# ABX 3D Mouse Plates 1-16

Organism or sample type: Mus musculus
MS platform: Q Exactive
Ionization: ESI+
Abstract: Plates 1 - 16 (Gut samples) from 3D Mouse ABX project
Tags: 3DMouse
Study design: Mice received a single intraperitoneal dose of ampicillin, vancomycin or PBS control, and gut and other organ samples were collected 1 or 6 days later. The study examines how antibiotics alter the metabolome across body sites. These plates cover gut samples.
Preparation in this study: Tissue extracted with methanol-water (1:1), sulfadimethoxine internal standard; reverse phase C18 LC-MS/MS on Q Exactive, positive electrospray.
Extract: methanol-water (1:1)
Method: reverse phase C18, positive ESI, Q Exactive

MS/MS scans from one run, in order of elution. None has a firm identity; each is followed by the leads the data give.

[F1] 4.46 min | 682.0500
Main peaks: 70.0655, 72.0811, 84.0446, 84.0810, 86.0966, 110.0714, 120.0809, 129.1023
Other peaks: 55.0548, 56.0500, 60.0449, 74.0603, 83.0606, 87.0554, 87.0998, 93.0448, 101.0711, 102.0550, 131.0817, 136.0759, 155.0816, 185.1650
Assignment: By mass alone: 136.0759 C8H10NO+, 131.0817 C5H11N2O2+, 129.1023 C6H13N2O+, 120.0809 C8H10N+, 110.0714 C5H8N3+, 102.0550 C4H8NO2+, 87.0554 C3H7N2O+, 86.0966 C5H12N+, 84.0810 C5H10N+, 84.0446 C4H6NO+, 74.0603 C3H8NO+, 72.0811 C4H10N+, 70.0655 C4H8N+, 60.0449 C2H6NO+, 56.0500 C3H6N+, 55.0548 C4H7+. Possible markers: 120.0809 (phenylalanine immonium), 110.0714 (histidine immonium), 86.0966 (leucine or isoleucine immonium).

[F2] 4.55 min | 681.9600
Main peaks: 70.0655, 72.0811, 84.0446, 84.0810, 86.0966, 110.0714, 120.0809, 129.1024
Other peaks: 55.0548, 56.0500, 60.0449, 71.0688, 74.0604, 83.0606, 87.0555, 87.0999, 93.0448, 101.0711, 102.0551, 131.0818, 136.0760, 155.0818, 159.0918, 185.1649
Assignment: By mass alone: 136.0760 C8H10NO+, 129.1024 C6H13N2O+, 120.0809 C8H10N+, 110.0714 C5H8N3+, 102.0551 C4H8NO2+, 101.0711 C4H9N2O+, 87.0555 C3H7N2O+, 86.0966 C5H12N+, 84.0810 C5H10N+, 84.0446 C4H6NO+, 74.0604 C3H8NO+, 72.0811 C4H10N+, 70.0655 C4H8N+, 60.0449 C2H6NO+, 56.0500 C3H6N+, 55.0548 C4H7+. Possible markers: 120.0809 (phenylalanine immonium), 110.0714 (histidine immonium), 86.0966 (leucine or isoleucine immonium).

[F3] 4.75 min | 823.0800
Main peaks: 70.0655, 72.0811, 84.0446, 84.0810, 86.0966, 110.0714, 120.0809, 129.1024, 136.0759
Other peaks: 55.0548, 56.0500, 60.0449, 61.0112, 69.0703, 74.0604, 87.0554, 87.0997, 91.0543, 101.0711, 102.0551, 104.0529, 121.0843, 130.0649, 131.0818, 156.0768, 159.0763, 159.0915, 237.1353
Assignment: By mass alone: 159.0915 C10H11N2+, 136.0759 C8H10NO+, 131.0818 C5H11N2O2+, 129.1024 C6H13N2O+, 120.0809 C8H10N+, 110.0714 C5H8N3+, 102.0551 C4H8NO2+, 101.0711 C4H9N2O+, 87.0554 C3H7N2O+, 86.0966 C5H12N+, 84.0810 C5H10N+, 84.0446 C4H6NO+, 74.0604 C3H8NO+, 72.0811 C4H10N+, 70.0655 C4H8N+, 69.0703 C5H9+, 60.0449 C2H6NO+, 56.0500 C3H6N+, 55.0548 C4H7+. Possible markers: 136.0759 (tyrosine immonium), 120.0809 (phenylalanine immonium), 110.0714 (histidine immonium).

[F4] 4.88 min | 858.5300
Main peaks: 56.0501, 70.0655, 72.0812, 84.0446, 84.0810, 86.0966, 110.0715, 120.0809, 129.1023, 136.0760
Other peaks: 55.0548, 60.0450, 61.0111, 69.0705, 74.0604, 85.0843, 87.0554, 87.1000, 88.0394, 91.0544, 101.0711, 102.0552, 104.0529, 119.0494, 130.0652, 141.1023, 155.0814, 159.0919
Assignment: By mass alone: 159.0919 C10H11N2+, 136.0760 C8H10NO+, 129.1023 C6H13N2O+, 120.0809 C8H10N+, 110.0715 C5H8N3+, 102.0552 C4H8NO2+, 101.0711 C4H9N2O+, 87.0554 C3H7N2O+, 86.0966 C5H12N+, 84.0810 C5H10N+, 84.0446 C4H6NO+, 74.0604 C3H8NO+, 72.0812 C4H10N+, 70.0655 C4H8N+, 69.0705 C5H9+, 60.0450 C2H6NO+, 56.0501 C3H6N+, 55.0548 C4H7+. Possible markers: 136.0760 (tyrosine immonium), 120.0809 (phenylalanine immonium), 110.0715 (histidine immonium).

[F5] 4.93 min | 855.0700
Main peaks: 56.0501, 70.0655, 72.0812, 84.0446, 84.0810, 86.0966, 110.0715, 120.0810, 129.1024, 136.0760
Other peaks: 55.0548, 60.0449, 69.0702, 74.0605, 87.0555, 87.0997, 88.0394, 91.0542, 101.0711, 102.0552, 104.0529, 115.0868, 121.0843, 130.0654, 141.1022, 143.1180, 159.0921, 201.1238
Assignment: By mass alone: 159.0921 C10H11N2+, 136.0760 C8H10NO+, 129.1024 C6H13N2O+, 120.0810 C8H10N+, 110.0715 C5H8N3+, 102.0552 C4H8NO2+, 101.0711 C4H9N2O+, 91.0542 C7H7+, 88.0394 C3H6NO2+, 87.0555 C3H7N2O+, 86.0966 C5H12N+, 84.0810 C5H10N+, 84.0446 C4H6NO+, 74.0605 C3H8NO+, 72.0812 C4H10N+, 70.0655 C4H8N+, 69.0702 C5H9+, 60.0449 C2H6NO+, 56.0501 C3H6N+, 55.0548 C4H7+. Possible markers: 136.0760 (tyrosine immonium), 120.0810 (phenylalanine immonium), 110.0715 (histidine immonium).

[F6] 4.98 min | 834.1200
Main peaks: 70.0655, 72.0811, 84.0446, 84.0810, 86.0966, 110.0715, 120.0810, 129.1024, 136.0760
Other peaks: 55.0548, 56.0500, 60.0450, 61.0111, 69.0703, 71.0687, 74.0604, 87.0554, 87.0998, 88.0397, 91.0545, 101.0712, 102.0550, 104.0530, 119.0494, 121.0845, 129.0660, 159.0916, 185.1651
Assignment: By mass alone: 159.0916 C10H11N2+, 136.0760 C8H10NO+, 129.1024 C6H13N2O+, 120.0810 C8H10N+, 110.0715 C5H8N3+, 102.0550 C4H8NO2+, 101.0712 C4H9N2O+, 87.0554 C3H7N2O+, 86.0966 C5H12N+, 84.0810 C5H10N+, 84.0446 C4H6NO+, 74.0604 C3H8NO+, 72.0811 C4H10N+, 70.0655 C4H8N+, 69.0703 C5H9+, 60.0450 C2H6NO+, 56.0500 C3H6N+, 55.0548 C4H7+. Possible markers: 136.0760 (tyrosine immonium), 120.0810 (phenylalanine immonium), 110.0715 (histidine immonium).

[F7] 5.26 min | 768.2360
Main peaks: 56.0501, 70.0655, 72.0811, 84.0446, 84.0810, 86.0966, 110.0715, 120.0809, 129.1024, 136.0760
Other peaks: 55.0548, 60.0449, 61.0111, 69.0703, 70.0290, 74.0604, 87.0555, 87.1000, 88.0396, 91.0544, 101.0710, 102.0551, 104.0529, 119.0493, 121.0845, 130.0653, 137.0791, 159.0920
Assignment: By mass alone: 159.0920 C10H11N2+, 136.0760 C8H10NO+, 130.0653 C9H8N+, 129.1024 C6H13N2O+, 120.0809 C8H10N+, 110.0715 C5H8N3+, 102.0551 C4H8NO2+, 101.0710 C4H9N2O+, 91.0544 C7H7+, 87.0555 C3H7N2O+, 86.0966 C5H12N+, 84.0810 C5H10N+, 84.0446 C4H6NO+, 74.0604 C3H8NO+, 72.0811 C4H10N+, 70.0655 C4H8N+, 69.0703 C5H9+, 60.0449 C2H6NO+, 56.0501 C3H6N+, 55.0548 C4H7+. Possible markers: 136.0760 (tyrosine immonium), 120.0809 (phenylalanine immonium), 110.0715 (histidine immonium).

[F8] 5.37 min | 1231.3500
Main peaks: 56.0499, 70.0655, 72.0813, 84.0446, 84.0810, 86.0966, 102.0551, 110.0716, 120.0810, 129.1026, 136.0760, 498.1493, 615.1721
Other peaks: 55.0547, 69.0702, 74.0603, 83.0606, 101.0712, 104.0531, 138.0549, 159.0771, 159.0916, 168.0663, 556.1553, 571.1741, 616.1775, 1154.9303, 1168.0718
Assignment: By mass alone: 168.0663 C8H10NO3+, 159.0916 C10H11N2+, 159.0771 C6H11N2O3+, 138.0549 C7H8NO2+, 136.0760 C8H10NO+, 129.1026 C6H13N2O+, 120.0810 C8H10N+, 110.0716 C5H8N3+, 102.0551 C4H8NO2+, 101.0712 C4H9N2O+, 86.0966 C5H12N+, 84.0810 C5H10N+, 84.0446 C4H6NO+, 83.0606 C4H7N2+, 74.0603 C3H8NO+, 72.0813 C4H10N+, 70.0655 C4H8N+, 69.0702 C5H9+, 56.0499 C3H6N+, 55.0547 C4H7+. Possible markers: 136.0760 (tyrosine immonium), 120.0810 (phenylalanine immonium), 110.0716 (histidine immonium).
